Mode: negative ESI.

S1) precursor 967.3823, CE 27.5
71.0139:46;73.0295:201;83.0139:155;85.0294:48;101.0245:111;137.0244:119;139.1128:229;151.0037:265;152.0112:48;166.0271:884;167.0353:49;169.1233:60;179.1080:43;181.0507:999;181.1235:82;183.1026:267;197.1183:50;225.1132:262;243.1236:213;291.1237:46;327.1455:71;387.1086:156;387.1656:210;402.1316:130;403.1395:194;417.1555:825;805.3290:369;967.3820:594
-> Losses from the precursor: C6H10O5 to 805.3290. By mass alone: 169.1233 C10H17O2-, 139.1128 C9H15O-, 101.0245 C4H5O3-, 83.0139 C4H3O2-, 73.0295 C3H5O2-. No formula scored well. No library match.

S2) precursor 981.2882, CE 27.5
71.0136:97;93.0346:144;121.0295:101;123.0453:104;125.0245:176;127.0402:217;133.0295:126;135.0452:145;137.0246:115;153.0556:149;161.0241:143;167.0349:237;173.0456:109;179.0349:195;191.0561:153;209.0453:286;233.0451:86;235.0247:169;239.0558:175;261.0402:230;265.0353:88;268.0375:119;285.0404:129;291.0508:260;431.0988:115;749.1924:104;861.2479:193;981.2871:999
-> Best ion formula, uncertain: C44H53O25-.
Peak formulas, by exact mass: m/z 71.0136 C3H3O2-; m/z 93.0346 C6H5O-; m/z 121.0295 C7H5O2-; m/z 123.0453 C7H7O2-; m/z 125.0245 C6H5O3-; m/z 127.0402 C6H7O3-; m/z 133.0295 C8H5O2-; m/z 135.0452 C8H7O2-; m/z 137.0246 C7H5O3-; m/z 153.0556 C8H9O3-; m/z 161.0241 C9H5O3-; m/z 167.0349 C8H7O4-; m/z 173.0456 C7H9O5-; m/z 179.0349 C9H7O4-; m/z 191.0561 C7H11O6-; m/z 209.0453 C10H9O5-; m/z 233.0451 C12H9O5-; m/z 235.0247 C11H7O6-; m/z 239.0558 C11H11O6-; m/z 261.0402 C13H9O6-; m/z 265.0353 C12H9O7-; m/z 268.0375 C15H8O5-•; m/z 285.0404 C15H9O6-; m/z 291.0508 C14H11O7-; m/z 431.0988 C21H19O10-; m/z 861.2479 C40H45O21-; m/z 981.2871 C44H53O25- (precursor)

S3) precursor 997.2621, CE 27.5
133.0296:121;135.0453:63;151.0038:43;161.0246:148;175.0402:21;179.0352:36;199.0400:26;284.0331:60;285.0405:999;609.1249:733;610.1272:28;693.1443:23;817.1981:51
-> Best ion formula, uncertain: C47H49O24-.
Peak formulas, by exact mass: m/z 133.0296 C8H5O2-; m/z 135.0453 C8H7O2-; m/z 161.0246 C9H5O3-; m/z 285.0405 C15H9O6-; m/z 609.1249 C30H25O14-; m/z 817.1981 C41H37O18-

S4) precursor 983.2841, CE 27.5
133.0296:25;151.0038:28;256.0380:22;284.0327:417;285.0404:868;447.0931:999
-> Best ion formula, uncertain: C47H51O23-.
Peak formulas, by exact mass: m/z 284.0327 C15H8O6-•; m/z 285.0404 C15H9O6-; m/z 447.0931 C21H19O11-

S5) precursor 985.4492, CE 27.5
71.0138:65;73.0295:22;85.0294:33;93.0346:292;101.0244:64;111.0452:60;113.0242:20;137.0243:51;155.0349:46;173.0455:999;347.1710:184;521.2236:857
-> By mass alone: 137.0243 C7H5O3-, 111.0452 C6H7O2-, 101.0244 C4H5O3-, 93.0346 C6H5O-, 71.0138 C3H3O2-. Possible markers: 93.0346 (phenolate). No formula scored well. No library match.

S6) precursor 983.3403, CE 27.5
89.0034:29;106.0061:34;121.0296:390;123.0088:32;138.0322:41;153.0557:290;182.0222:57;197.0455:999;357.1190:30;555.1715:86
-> C45H59O24-; most likely C43H56O22 as [M+CH3COO]-. No structure assigned.
Peak formulas, by exact mass: m/z 121.0296 C7H5O2-; m/z 153.0557 C8H9O3-; m/z 197.0455 C9H9O5-; m/z 555.1715 C25H31O14-

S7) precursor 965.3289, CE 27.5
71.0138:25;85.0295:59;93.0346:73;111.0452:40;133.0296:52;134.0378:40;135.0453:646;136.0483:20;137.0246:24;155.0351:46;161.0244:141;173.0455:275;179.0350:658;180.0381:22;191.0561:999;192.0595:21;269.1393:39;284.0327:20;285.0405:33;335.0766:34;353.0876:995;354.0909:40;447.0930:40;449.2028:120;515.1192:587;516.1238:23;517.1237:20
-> By mass alone: 93.0346 C6H5O-, 85.0295 C4H5O2-. No formula scored well. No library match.

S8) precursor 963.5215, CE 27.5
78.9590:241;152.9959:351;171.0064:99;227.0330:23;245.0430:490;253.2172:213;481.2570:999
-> Best ion formula, uncertain: C44H85O18P2-.
Peak formulas, by exact mass: m/z 78.9590 O3P-; m/z 152.9959 C3H6O5P-; m/z 171.0064 C3H8O6P-; m/z 245.0430 C6H14O8P-; m/z 253.2172 C16H29O2-; m/z 481.2570 C22H42O9P-
